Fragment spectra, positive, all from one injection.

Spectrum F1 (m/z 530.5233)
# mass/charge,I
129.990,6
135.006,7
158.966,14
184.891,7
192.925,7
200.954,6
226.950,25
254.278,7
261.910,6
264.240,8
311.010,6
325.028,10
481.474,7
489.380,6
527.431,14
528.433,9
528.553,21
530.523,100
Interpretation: Tentative composition C34H69NNaO+. This ion alone may not settle the call. Observed at 838 s.

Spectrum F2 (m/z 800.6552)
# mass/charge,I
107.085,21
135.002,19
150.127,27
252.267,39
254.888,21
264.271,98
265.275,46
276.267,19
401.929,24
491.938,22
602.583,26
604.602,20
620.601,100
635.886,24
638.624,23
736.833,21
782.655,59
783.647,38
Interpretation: Tentatively the lipid PC O-38:2 (C46H90NO7P, [M+H]+). Observed at 841 s.

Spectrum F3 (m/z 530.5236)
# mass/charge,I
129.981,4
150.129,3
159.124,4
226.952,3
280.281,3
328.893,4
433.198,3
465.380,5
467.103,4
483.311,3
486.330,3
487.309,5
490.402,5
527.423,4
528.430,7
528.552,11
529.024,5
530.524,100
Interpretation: Tentative composition C34H69NNaO+. This ion alone may not settle the call. Observed at 842 s.

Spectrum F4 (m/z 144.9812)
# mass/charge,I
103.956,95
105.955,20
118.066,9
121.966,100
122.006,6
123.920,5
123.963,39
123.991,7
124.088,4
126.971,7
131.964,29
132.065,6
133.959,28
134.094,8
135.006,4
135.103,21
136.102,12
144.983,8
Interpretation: Reads as inorganic or metal-containing ion. Estimated probability 0.80. Observed at 860 s.

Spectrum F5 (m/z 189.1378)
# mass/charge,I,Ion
106.899,7,
119.067,6,
133.073,6,
134.096,67,C9H12N+ (loss of C3H5N)
135.101,7,
146.091,7,
147.088,6,
149.119,41,
150.123,7,
159.091,7,C10H11N2+ (loss of C2H6)
159.113,6,
161.102,6,
171.087,7,
172.109,9,
173.123,6,
174.114,9,
175.126,7,
189.139,100,precursor
Interpretation: C12H17N2+; most likely C12H16N2 as [M+H]+. No structure assigned. A better scan would help confirm this. Estimated probability 0.83. Observed at 863 s.
Ranked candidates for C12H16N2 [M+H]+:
  2-(N,2,4,6-tetramethylanilino)acetonitrile, Cc1cc(C)c(N(C)CC#N)c(C)c1, p=0.27
  not listed, p=0.73

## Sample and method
Organism: Fusobacterium nucleatum
Instrument: maXis
Sample metadata: material: biofilm extract
Title: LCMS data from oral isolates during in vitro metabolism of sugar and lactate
